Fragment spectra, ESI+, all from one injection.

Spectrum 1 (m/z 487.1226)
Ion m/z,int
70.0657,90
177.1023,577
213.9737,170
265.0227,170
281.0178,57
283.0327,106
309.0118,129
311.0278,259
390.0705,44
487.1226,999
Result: Small ions: 70.0657 C4H8N+. Commonly read as 70.0657 (proline immonium), though other structures fit. Retention time: 48 s.

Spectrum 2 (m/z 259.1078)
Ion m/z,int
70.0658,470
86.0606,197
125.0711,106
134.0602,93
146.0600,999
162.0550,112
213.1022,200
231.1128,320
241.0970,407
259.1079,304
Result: Ion C14H15N2O3+, likely [M+H]+ of C14H14N2O3; structure open. Retention time: 51 s.
Peaks: 70.0658 = C4H8N+ loss of C10H7NO3 | 86.0606 = C4H8NO+ loss of C10H7NO2 | 125.0711 = C6H9N2O+ loss of C8H6O2 | 134.0602 = C8H8NO+ loss of C6H7NO2 | 146.0600 = C9H8NO+ loss of C5H7NO2 | 162.0550 = C9H8NO2+ loss of C5H7NO | 213.1022 = C13H13N2O+ loss of CH2O2 | 231.1128 = C13H15N2O2+ loss of CO | 241.0970 = C14H13N2O2+ loss of H2O | 259.1079 = C14H15N2O3+ precursor
Candidates for C14H14N2O3 [M+H]+, with the chance of each: O=C1NC(=Cc2ccc(O)cc2)C(=O)N2CCCC12 (in silico), p=0.13 | O=C1C(=Cc2ccccc2)NC(=O)C2(O)CCCN12, p=0.03 | something else, p=0.84

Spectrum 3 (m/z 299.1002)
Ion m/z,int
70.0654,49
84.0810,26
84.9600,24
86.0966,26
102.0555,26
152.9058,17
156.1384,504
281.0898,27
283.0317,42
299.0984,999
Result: Formula candidates: C9H20N2O7P+ (score 0.17, explains 76%). Small ions: 102.0555 C4H8NO2+, 86.0966 C5H12N+, 84.0810 C5H10N+, 70.0654 C4H8N+. Retention time: 61 s.

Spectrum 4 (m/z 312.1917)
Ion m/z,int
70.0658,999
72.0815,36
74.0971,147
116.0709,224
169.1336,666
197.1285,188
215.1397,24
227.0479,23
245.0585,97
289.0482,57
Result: [M+H]+ of C15H25N3O4; a weak lead is Pro-Val-Pro, CC(C)C(NC(=O)C1CCCN1)C(=O)N1CCCC1C(=O)O or something close to it. Retention time: 50 s.
Peaks: 70.0658 = C4H8N+ | 74.0971 = C4H12N+ | 116.0709 = C5H10NO2+ loss of C10H16N2O2 | 169.1336 = C9H17N2O+ loss of C6H9NO3 | 197.1285 = C10H17N2O2+ loss of C5H9NO2
Candidates for C15H25N3O4 [M+H]+, with the chance of each: Pro-Val-Pro, CC(C)C(NC(=O)C1CCCN1)C(=O)N1CCCC1C(=O)O, p=0.63 | Val-pro-pro, CC(C)C(N)C(=O)N1CCCC1C(=O)N1CCCC1C(=O)O, p=0.06 | something else, p=0.31

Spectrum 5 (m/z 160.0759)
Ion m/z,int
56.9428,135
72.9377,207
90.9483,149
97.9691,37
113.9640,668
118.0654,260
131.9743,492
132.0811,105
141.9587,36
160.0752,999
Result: The ion is C10H10NO+. This scan alone may not settle the call. Much of the strong signal is not assigned to this ion. Retention time: 38 s.

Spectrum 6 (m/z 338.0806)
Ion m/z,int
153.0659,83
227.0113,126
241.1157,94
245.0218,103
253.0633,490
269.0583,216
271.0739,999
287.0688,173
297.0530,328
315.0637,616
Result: Small ions: 153.0659 C7H9N2O2+. Retention time: 63 s.

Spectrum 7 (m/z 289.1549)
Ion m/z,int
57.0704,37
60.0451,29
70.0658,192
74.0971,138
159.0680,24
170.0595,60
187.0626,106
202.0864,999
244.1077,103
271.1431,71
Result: Ion formula probably C16H21N2O3+. The call may need more than this one scan. Retention time: 59 s.
Peaks: 70.0658 = C4H8N+ | 74.0971 = C4H12N+ | 170.0595 = C11H8NO+ loss of C5H13NO2 | 187.0626 = C11H9NO2+• | 202.0864 = C12H12NO2+ loss of C4H9NO

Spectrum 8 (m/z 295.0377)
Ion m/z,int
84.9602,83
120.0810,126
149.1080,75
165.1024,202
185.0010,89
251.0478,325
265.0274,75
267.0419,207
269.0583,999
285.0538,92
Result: Reads as iron adduct ion (FeC11H15N2O4+). This scan alone may not settle the call. Retention time: 37 s.

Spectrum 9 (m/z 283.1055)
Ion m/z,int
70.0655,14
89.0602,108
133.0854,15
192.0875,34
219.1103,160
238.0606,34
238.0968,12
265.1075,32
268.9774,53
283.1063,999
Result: The ion is C14H16N2NaO3+. Another ion of the same compound would help confirm this. Retention time: 62 s.

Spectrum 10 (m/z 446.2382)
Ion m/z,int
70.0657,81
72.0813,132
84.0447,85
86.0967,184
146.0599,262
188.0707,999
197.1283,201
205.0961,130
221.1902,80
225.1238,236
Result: Ion C22H32N5O5+, likely [M+H]+ of C22H31N5O5; structure open. Retention time: 55 s.
Peaks: 70.0657 = C4H8N+ | 72.0813 = C4H10N+ | 84.0447 = C4H6NO+ | 86.0967 = C5H12N+ | 146.0599 = C9H8NO+ | 188.0707 = C11H10NO2+ | 197.1283 = C10H17N2O2+ | 205.0961 = C9H11N5O+• | 221.1902 = C15H25O+ | 225.1238 = C11H17N2O3+
Candidates for C22H31N5O5 [M+H]+, with the chance of each: CC(C)CC(NC(=O)C(N)CCC(N)=O)C(=O)NC(Cc1c[nH]c2ccccc12)C(=O)O, p=0.25 | CCC(C)C(NC(=O)C(N)CCC(N)=O)C(=O)NC(Cc1c[nH]c2ccccc12)C(=O)O, p=0.06 | CC(C)CC(N)C(=O)NC(CCC(N)=O)C(=O)NC(Cc1c[nH]c2ccccc12)C(=O)O, p=0.05 | something else, p=0.64

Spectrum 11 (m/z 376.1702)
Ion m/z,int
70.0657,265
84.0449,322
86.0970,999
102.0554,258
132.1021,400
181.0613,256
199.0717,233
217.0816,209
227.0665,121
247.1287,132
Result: [M+H]+ of C15H25N3O8; a weak lead is Glu-Asp-Ile, CCC(C)C(NC(=O)C(CC(=O)O)NC(=O)C(N)CCC(=O)O)C(=O)O or something close to it. Retention time: 52 s.
Peaks: 70.0657 = C4H8N+ | 84.0449 = C4H6NO+ | 86.0970 = C5H12N+ | 102.0554 = C4H8NO2+ | 132.1021 = C6H14NO2+ | 181.0613 = C8H9N2O3+ loss of C7H17NO5 | 199.0717 = C8H11N2O4+ loss of C7H15NO4 | 217.0816 = C8H13N2O5+ loss of C7H13NO3 | 227.0665 = C9H11N2O5+ loss of C6H15NO3 | 247.1287 = C10H19N2O5+ loss of C5H7NO3
Candidates for C15H25N3O8 [M+H]+, with the chance of each: Glu-Asp-Ile, CCC(C)C(NC(=O)C(CC(=O)O)NC(=O)C(N)CCC(=O)O)C(=O)O, p=0.28 | Glu-Asp-Leu, CC(C)CC(NC(=O)C(CC(=O)O)NC(=O)C(N)CCC(=O)O)C(=O)O, p=0.05 | something else, p=0.67

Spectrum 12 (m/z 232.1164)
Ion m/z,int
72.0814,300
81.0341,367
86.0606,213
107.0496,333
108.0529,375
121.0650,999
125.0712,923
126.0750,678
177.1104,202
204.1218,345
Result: The ion is C13H15N2O2+. The selected precursor is its M+1 isotope peak. Retention time: 58 s.

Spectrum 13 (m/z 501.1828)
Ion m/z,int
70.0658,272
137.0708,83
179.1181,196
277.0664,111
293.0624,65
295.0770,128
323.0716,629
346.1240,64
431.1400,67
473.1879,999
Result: Formula candidates: C29H26FN2O5+ (score 0.22, explains 85%). Neutral losses: CO to 473.1879. Small ions: 137.0708 C7H9N2O+. Retention time: 64 s.

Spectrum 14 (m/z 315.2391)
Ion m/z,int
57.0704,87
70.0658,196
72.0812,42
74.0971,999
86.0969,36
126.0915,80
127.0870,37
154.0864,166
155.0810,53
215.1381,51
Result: Small ions: 154.0864 C8H12NO2+, 126.0915 C7H12NO+, 57.0704 C4H9+. Retention time: 56 s.

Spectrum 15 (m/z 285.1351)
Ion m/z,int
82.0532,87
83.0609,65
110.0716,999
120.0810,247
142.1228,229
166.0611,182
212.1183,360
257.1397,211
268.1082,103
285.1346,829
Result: [M+H]+ of C15H16N4O2; probably CYCLO(-HIS-PHE), O=C1NC(Cc2cnc[nH]2)C(=O)NC1Cc1ccccc1 or a near isomer. Retention time: 50 s.
Peaks: 83.0609 = C4H7N2+ | 110.0716 = C5H8N3+ loss of C10H9NO2 | 120.0810 = C8H10N+ loss of C7H7N3O2 | 166.0611 = C7H8N3O2+ loss of C8H9N | 212.1183 = C13H14N3+ loss of C2H3NO2 | 257.1397 = C14H17N4O+ loss of CO | 268.1082 = C15H14N3O2+ loss of NH3 | 285.1346 = C15H17N4O2+ precursor
Candidates, with the chance of each: CYCLO(-HIS-PHE), O=C1NC(Cc2cnc[nH]2)C(=O)NC1Cc1ccccc1 as [M+H]+, p=0.70 | Phe-his, NC(Cc1ccccc1)C(=O)NC(Cc1cnc[nH]1)C(=O)O as [M+H-H2O]+, p=0.09 | something else, p=0.21

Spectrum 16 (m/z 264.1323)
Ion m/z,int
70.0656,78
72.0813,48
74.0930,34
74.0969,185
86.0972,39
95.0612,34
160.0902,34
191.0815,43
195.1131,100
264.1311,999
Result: [M+Na]+ of C11H19N3O3; a weak lead is CC(C)CC1NC(=O)C(CCC(N)=O)NC1=O or something close to it. Another ion of the same compound would help confirm this. Retention time: 52 s.
Peaks: 70.0656 = C4H8N+ loss of C7H11N2NaO3 | 72.0813 = C4H10N+ loss of C7H9N2NaO3 | 74.0969 = C4H12N+ loss of C7H7N2NaO3 | 86.0972 = C5H12N+ loss of C6H7N2NaO3 | 95.0612 = C5H7N2+ loss of C6H12NNaO3 | 191.0815 = C10H11N2O2+ loss of CH8NNaO | 195.1131 = C10H15N2O2+ loss of CH4NNaO | 264.1311 = C11H19N3NaO3+ precursor

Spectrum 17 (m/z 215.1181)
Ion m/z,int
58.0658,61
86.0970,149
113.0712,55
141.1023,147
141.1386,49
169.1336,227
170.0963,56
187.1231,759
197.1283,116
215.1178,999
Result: The ion is C13H15N2O+. This scan alone may not settle the call. Retention time: 57 s.
Peaks: 58.0658 = C3H8N+ loss of C10H7NO | 113.0712 = C5H9N2O+ loss of C8H6 | 170.0963 = C12H12N+ loss of CH3NO | 187.1231 = C12H15N2+ loss of CO | 215.1178 = C13H15N2O+ precursor

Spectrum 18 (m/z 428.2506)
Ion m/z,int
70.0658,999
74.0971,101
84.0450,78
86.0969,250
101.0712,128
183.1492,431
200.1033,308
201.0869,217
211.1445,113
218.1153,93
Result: [M+H]+ of C19H33N5O6; a weak lead is CCC(C)C(NC(=O)C1CCCN1)C(=O)NC(CCC(N)=O)C(=O)NC(C)C(=O)O or something close to it. Retention time: 51 s.
Peaks: 70.0658 = C4H8N+ | 74.0971 = C4H12N+ | 84.0450 = C4H6NO+ | 86.0969 = C5H12N+ | 101.0712 = C4H9N2O+ | 183.1492 = C10H19N2O+ | 200.1033 = C8H14N3O3+ | 201.0869 = C8H13N2O4+ | 211.1445 = C11H19N2O2+
Candidates for C19H33N5O6 [M+H]+, with the chance of each: CCC(C)C(NC(=O)C1CCCN1)C(=O)NC(CCC(N)=O)C(=O)NC(C)C(=O)O, p=0.24 | CC(C)CC(NC(=O)C1CCCN1)C(=O)NC(CCC(N)=O)C(=O)NC(C)C(=O)O, p=0.13 | something else, p=0.63

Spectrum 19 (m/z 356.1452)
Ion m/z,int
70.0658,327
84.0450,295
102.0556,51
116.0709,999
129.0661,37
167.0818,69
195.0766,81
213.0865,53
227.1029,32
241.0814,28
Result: Ion C15H22N3O7+, likely [M+H]+ of C15H21N3O7; structure open. Retention time: 47 s.
Peaks: 70.0658 = C4H8N+ | 84.0450 = C4H6NO+ | 102.0556 = C4H8NO2+ | 116.0709 = C5H10NO2+ | 167.0818 = C8H11N2O2+ loss of C7H11NO5 | 195.0766 = C9H11N2O3+ loss of C6H11NO4 | 213.0865 = C9H13N2O4+ loss of C6H9NO3
Candidates, with the chance of each: Glu-Glu-Pro, NC(CCC(=O)O)C(=O)NC(CCC(=O)O)C(=O)N1CCCC1C(=O)O as [M+H-H2O]+, p=0.18 | O=C(O)CCC(NC(=O)C1CCC(=O)N1)C(=O)N1CCCC1C(=O)O as [M+H]+ (in silico), p=0.13 | something else, p=0.69

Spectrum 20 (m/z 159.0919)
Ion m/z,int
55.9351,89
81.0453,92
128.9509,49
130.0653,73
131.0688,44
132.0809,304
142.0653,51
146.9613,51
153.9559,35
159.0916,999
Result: Ion C10H11N2+, likely [M+H]+ of C10H10N2; structure open. Retention time: 51 s.
Peaks: 81.0453 = C4H5N2+ loss of C6H6 | 130.0653 = C9H8N+ loss of CH3N | 132.0809 = C9H10N+ loss of HCN | 142.0653 = C10H8N+ loss of NH3 | 159.0916 = C10H11N2+ precursor

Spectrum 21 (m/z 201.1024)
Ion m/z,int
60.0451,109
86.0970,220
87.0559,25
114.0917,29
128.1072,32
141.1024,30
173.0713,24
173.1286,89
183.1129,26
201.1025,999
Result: Ion formula probably C12H13N2O+. Retention time: 54 s.

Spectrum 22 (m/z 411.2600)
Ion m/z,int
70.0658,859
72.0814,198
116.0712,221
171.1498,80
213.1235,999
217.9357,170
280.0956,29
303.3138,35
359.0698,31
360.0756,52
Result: [M+H]+ of C20H34N4O5; probably CC(C)C(N)C(=O)NC(C(=O)N1CCCC1C(=O)N1CCCC1C(=O)O)C(C)C or a near isomer. Retention time: 60 s.
Peaks: 70.0658 = C4H8N+ | 72.0814 = C4H10N+ | 116.0712 = C5H10NO2+ | 171.1498 = C9H19N2O+ | 213.1235 = C10H17N2O3+ loss of C10H18N2O2
Candidates for C20H34N4O5 [M+H]+, with the chance of each: CC(C)C(N)C(=O)NC(C(=O)N1CCCC1C(=O)N1CCCC1C(=O)O)C(C)C, p=0.74 | something else, p=0.26

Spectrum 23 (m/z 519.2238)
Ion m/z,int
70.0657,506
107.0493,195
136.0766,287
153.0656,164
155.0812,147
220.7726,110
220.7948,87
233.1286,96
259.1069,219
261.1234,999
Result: Ion C28H31N4O6+, likely [M+H]+ of C28H30N4O6; structure open. Class: Carboxylic acids and derivatives. Retention time: 58 s.
Peaks: 70.0657 = C4H8N+ | 107.0493 = C7H7O+ | 136.0766 = C8H10NO+ | 153.0656 = C7H9N2O2+ | 155.0812 = C7H11N2O2+ | 233.1286 = C13H17N2O2+ | 261.1234 = C14H17N2O3+

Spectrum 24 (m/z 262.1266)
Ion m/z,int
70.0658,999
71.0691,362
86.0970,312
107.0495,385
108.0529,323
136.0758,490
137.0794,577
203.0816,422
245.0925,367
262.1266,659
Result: cyclo(tyrosyl-prolyl), O=C1NC(Cc2ccc(O)cc2)C(=O)N2CCCC12 or a close isomer (C14H16N2O3, [M+H]+). The selected precursor is its M+1 isotope peak. Retention time: 57 s.

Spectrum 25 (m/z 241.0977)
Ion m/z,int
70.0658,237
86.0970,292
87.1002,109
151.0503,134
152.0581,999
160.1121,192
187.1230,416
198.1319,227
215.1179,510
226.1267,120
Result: Ion formula probably C14H13N2O2+. Another ion of the same compound would help confirm this. Retention time: 56 s.

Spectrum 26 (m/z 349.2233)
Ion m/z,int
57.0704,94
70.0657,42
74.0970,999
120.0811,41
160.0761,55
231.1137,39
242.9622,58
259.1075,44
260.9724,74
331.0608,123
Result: Formula candidates: C18H29N4O3+ (score 0.49, explains 55%). Small ions: 74.0970 C4H12N+, 57.0704 C4H9+. Retention time: 60 s.

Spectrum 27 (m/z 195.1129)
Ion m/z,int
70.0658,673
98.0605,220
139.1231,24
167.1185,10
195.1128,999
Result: [M+H]+ of C10H14N2O2; probably O=C1C2CCCN2C(=O)C2CCCN12 or a near isomer. Retention time: 37 s.
Peaks: 70.0658 = C4H8N+ loss of C6H7NO2 | 98.0605 = C5H8NO+ loss of C5H7NO | 195.1128 = C10H15N2O2+ precursor
Candidates for C10H14N2O2 [M+H]+, with the chance of each: O=C1C2CCCN2C(=O)C2CCCN12, p=0.75 | something else, p=0.25

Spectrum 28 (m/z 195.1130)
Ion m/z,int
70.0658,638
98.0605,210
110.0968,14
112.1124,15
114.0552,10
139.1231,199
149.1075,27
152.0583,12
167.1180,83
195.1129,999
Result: [M+H]+ of C10H14N2O2; a weak lead is O=C1C2CCCN2C(=O)C2CCCN12 or something close to it. Retention time: 58 s.
Peaks: 70.0658 = C4H8N+ loss of C6H7NO2 | 98.0605 = C5H8NO+ loss of C5H7NO | 139.1231 = C8H15N2+ loss of C2O2 | 149.1075 = C9H13N2+ loss of CH2O2 | 167.1180 = C9H15N2O+ loss of CO | 195.1129 = C10H15N2O2+ precursor
Candidates for C10H14N2O2 [M+H]+, with the chance of each: O=C1C2CCCN2C(=O)C2CCCN12, p=0.44 | something else, p=0.56

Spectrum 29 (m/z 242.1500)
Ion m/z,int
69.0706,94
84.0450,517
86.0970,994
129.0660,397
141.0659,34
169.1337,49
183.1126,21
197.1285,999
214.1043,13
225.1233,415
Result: [M+H]+ of C11H19N3O3; a weak lead is CC(C)CC1NC(=O)C(CCC(N)=O)NC1=O or something close to it. Class: Carboxylic acids and derivatives. Retention time: 55 s.
Peaks: 69.0706 = C5H9+ loss of C6H11N3O3 | 84.0450 = C4H6NO+ loss of C7H14N2O2 | 86.0970 = C5H12N+ loss of C6H8N2O3 | 129.0660 = C5H9N2O2+ loss of C6H11NO | 169.1337 = C9H17N2O+ loss of C2H3NO2 | 197.1285 = C10H17N2O2+ loss of CH3NO | 225.1233 = C11H17N2O3+ loss of NH3
Candidates for C11H19N3O3 [M+H]+, with the chance of each: CC(C)CC1NC(=O)C(CCC(N)=O)NC1=O, p=0.64 | 3-(5-butan-2-yl-3,6-dioxopiperazin-2-yl)propanamide, CCC(C)C1NC(=O)C(CCC(N)=O)NC1=O (in silico), p=0.03 | something else, p=0.33

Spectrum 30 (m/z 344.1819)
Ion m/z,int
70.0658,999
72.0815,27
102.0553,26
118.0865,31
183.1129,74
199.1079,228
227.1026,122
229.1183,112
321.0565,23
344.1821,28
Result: [M+H]+ of C15H25N3O6; probably Pro-Glu-Val, CC(C)C(NC(=O)C(CCC(=O)O)NC(=O)C1CCCN1)C(=O)O or a near isomer. Class: Carboxylic acids and derivatives. Retention time: 44 s.
Peaks: 70.0658 = C4H8N+ | 183.1129 = C9H15N2O2+ loss of C6H11NO4 | 199.1079 = C9H15N2O3+ loss of C6H11NO3 | 227.1026 = C10H15N2O4+ loss of C5H11NO2 | 229.1183 = C10H17N2O4+ loss of C5H9NO2 | 344.1821 = C15H26N3O6+ precursor
Candidates for C15H25N3O6 [M+H]+, with the chance of each: Pro-Glu-Val, CC(C)C(NC(=O)C(CCC(=O)O)NC(=O)C1CCCN1)C(=O)O, p=0.77 | something else, p=0.23

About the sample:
Species: Bacillus subtilis
Study design: Bacillus subtilis was exposed to the antibiotics sulfamethoxazole and sulfadimethoxine and the pesticide asulam to look for biotransformation products. Chemical proportionality analysis was used to link parent compounds to their metabolites. Controls without xenobiotic were run alongside.
Treatment: sulfamethoxazole
Dataset: ChemProp2-Xenobiotic Metabolism
Tags: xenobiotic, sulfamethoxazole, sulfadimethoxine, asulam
